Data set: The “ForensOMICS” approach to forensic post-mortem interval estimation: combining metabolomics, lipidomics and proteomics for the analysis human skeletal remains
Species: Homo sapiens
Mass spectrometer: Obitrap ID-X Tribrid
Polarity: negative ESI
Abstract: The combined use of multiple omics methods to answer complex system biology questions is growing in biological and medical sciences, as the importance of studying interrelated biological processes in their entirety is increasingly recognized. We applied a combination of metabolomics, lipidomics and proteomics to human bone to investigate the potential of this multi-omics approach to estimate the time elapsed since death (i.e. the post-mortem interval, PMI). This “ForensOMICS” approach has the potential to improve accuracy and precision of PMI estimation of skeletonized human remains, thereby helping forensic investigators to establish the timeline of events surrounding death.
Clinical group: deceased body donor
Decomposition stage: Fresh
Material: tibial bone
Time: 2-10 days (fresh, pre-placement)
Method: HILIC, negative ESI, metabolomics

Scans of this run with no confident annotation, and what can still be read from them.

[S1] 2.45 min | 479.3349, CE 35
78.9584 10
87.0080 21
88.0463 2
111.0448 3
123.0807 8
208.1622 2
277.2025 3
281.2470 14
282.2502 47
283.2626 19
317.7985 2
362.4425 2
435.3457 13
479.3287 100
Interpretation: No formula scored well. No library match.

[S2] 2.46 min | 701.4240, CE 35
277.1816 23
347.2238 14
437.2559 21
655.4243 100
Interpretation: Ion formula probably C40H61O10-. This ion alone may not settle the call.

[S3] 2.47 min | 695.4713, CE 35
115.0757 7 C6H11O2-
125.0963 37 C8H13O-
155.1068 2 C9H15O2-
171.1015 3 C9H15O3-
187.0962 27 C9H15O4-
225.1119 3 C12H17O4-
243.1222 5 C12H19O5-
255.2309 6 C16H31O2-
261.1326 15 C12H21O6-
281.2467 34 C18H33O2-
318.1362 2
413.2159 1 C21H33O8-
413.8420 2
431.2257 7 C21H35O9-
449.2748 1
525.3772 9 C30H53O7- (C9H14O3 lost)
695.4708 100 C39H67O10- precursor
Interpretation: Ion formula probably C39H67O10-. (p = 0.86)

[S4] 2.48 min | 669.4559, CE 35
79.9520 2
80.0871 1
91.9172 2
97.0653 2 C6H9O-
111.0808 2 C7H11O-
115.0758 2 C6H11O2-
125.0964 31 C8H13O-
136.0123 2
187.0965 24 C9H15O4-
243.1224 6 C12H19O5-
255.2315 23 C16H31O2-
261.1327 9 C12H21O6-
290.1733 2
411.0721 2
431.2265 7 C21H35O9-
499.3618 11 C28H51O7- (C9H14O3 lost)
555.2870 2
669.4564 100 C37H65O10- precursor
Interpretation: Ion formula probably C37H65O10-.

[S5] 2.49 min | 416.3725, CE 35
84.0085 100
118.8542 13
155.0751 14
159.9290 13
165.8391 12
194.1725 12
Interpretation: Candidate ion formulas, none certain: C24H50NO4-, score 0.32. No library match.

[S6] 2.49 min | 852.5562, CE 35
211.1327 6 C12H19O3-
255.2312 33 C16H31O2-
329.2315 31 C18H33O5-
721.4628 12 C37H70O11P- (C6H13NO2 lost)
792.5359 100 C41H79NO11P- (C2H4O2 lost)
Interpretation: Ion formula probably C43H83NO13P-. Likely class: Glycerophospholipids. (p = 0.89)

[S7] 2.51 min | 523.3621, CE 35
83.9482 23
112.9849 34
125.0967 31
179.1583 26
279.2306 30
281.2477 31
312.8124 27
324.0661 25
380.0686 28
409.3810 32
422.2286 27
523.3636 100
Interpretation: The ion is C30H51O7-. This scan alone may not settle the call.

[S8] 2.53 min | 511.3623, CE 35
111.0809 67 C7H11O-
173.0810 38 C8H13O4-
229.1068 19 C11H17O5-
247.1173 24 C11H19O6-
255.2315 6 C16H31O2-
267.2313 4 C17H31O2-
281.2471 100 C18H33O2-
315.0609 8
333.0714 22
465.1682 13
511.3620 79 C29H51O7- precursor
Interpretation: Ion formula probably C29H51O7-.

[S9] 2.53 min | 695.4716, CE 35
86.0383 4
115.0510 4
125.0963 28 C8H13O-
171.1016 7 C9H15O3-
187.0964 24 C9H15O4-
197.8882 4
211.2317 4
243.1221 6 C12H19O5-
255.2311 6 C16H31O2-
261.1326 7 C12H21O6-
281.2472 30 C18H33O2-
331.7990 5
431.2253 10 C21H35O9-
525.3776 6 C30H53O7- (C9H14O3 lost)
635.4121 8 C36H59O9- (C3H8O lost)
649.4652 11 C38H65O8- (CH2O2 lost)
695.4724 100 C39H67O10- precursor
Interpretation: Ion formula probably C39H67O10-. (p = 0.86)

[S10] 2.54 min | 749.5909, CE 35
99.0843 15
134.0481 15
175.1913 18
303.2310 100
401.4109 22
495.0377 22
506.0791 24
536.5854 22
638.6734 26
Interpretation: Ion formula probably C45H81O8-. The spectrum may be mixed.

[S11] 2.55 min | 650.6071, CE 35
279.2317 100 C18H31O2-
Interpretation: Ion formula probably C41H80NO4-. (p = 0.52)

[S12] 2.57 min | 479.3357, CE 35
83.0380 6
87.0082 98 C3H3O3-
87.8615 6
115.0079 7
123.0808 25 C8H11O-
196.0362 8
202.9132 6
281.2471 27 C18H33O2- (C10H14O4 lost)
282.2508 87
294.1040 8
299.8906 8
433.3317 10
435.3461 28 C27H47O4- (CO2 lost)
479.3338 100 C28H47O6- precursor
Interpretation: Ion formula probably C28H47O6-. This scan alone may not settle the call. (p = 0.86)

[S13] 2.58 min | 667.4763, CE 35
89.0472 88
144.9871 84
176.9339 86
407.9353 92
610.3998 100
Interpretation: The ion is C38H67O9-. This scan alone may not settle the call. Much of the strong signal is not assigned to this ion.

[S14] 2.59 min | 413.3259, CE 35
255.2316 100 C16H31O2- (C8H14O3 lost)
Interpretation: C24H45O5-; most likely C24H46O5 as [M-H]-. No structure assigned. (p = 0.74)

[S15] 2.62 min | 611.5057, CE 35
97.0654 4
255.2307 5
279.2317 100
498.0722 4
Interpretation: Candidate ion formulas, none certain: C37H71O4S-, score 0.55. If right, neutral C37H72O4S, [M-H]-. Under C37H71O4S-: main product ions: 279.2317 C18H31O2-, 255.2307 C16H31O2-, 97.0654 C6H9O-. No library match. The spectrum may be mixed.

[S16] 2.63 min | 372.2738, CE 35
70.0293 28 C3H4NO-
92.8876 26
114.0345 26
167.9706 24
181.9232 23
182.9332 25
326.2681 100 C19H36NO3- (CH2O2 lost)
361.1999 24
Interpretation: Ion formula probably C20H38NO5-. (p = 0.72)

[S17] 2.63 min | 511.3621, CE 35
70.9054 5
101.8940 5
111.0809 65 C7H11O-
130.8738 5
160.9728 5 C4HO7-
162.0714 4
173.0810 33 C8H13O4-
210.0033 5
229.1070 25 C11H17O5-
247.1175 24 C11H19O6-
281.2473 100 C18H33O2-
315.0607 9
333.0717 53
371.9340 5
380.9667 5
404.4772 5
465.1691 39
511.3625 90 C29H51O7- precursor
Interpretation: Ion formula probably C29H51O7-.

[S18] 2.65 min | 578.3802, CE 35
96.9596 8
105.9247 5
152.9953 11 C3H6O5P-
244.9626 6
271.8710 6
283.2630 100 C18H35O2-
345.7200 5
487.7539 6
490.0211 6
578.3805 87 C29H57NO8P- precursor
Interpretation: A weak lead: PE 24:0, C29H58NO8P, [M-H]-. (p = 0.52)

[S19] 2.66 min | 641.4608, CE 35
97.0652 9 C6H9O-
125.0965 72 C8H13O-
159.1019 23 C8H15O3-
187.0966 27 C9H15O4-
243.1225 11 C12H19O5-
244.9665 5
255.2317 44 C16H31O2-
261.1331 11 C12H21O6-
293.9443 4
387.0174 5
403.2318 18 C20H35O8-
437.2821 4
463.2716 28
499.3625 28 C28H51O7- (C8H14O2 lost)
505.3196 25
595.3684 18
641.4616 100 C36H65O9- precursor
Interpretation: Ion formula probably C36H65O9-.

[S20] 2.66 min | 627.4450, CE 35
111.0810 22 C7H11O-
125.0965 44 C8H13O-
145.0862 10 C7H13O3-
159.1017 9 C8H15O3-
247.1172 10 C11H19O6-
255.2319 44 C16H31O2-
268.9955 9
298.9098 9
323.3922 9
340.3177 9
343.8478 8
358.9912 9
389.2173 15
480.4616 10
485.3478 13
499.3631 27
571.9610 10
627.4449 100 C35H63O9- precursor
Interpretation: Ion formula probably C35H63O9-.

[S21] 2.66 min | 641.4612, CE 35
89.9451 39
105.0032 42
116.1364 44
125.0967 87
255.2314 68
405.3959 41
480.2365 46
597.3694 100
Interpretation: The ion is C36H65O9-. This scan alone may not settle the call. Much of the strong signal is not assigned to this ion.

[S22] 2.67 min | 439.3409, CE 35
281.2472 100 C18H33O2- (C8H14O3 lost)
Interpretation: Ion formula probably C26H47O5-. (p = 0.79)

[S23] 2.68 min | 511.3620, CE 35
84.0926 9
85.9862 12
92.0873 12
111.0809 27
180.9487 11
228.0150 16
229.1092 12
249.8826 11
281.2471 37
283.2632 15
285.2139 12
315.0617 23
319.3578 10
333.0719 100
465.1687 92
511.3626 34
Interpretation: Ion formula probably C29H51O7-. Much of the strong signal is not assigned to this ion. The spectrum may be mixed.

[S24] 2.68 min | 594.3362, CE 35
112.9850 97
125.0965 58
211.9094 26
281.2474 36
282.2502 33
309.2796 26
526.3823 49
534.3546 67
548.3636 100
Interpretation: Ion formula probably C26H54NNaO10P-. This ion alone may not settle the call.

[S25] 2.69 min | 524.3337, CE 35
93.8978 13
111.8495 17
152.9951 41 C3H6O5P-
176.1872 14
178.0182 15
313.9548 15
437.2643 22 C21H42O7P- (C4H9NO lost)
464.3126 100 C23H47NO6P- (C2H4O2 lost)
478.3634 17
513.9811 15
Interpretation: Ion formula probably C25H51NO8P-. This scan alone may not settle the call. (p = 0.70)
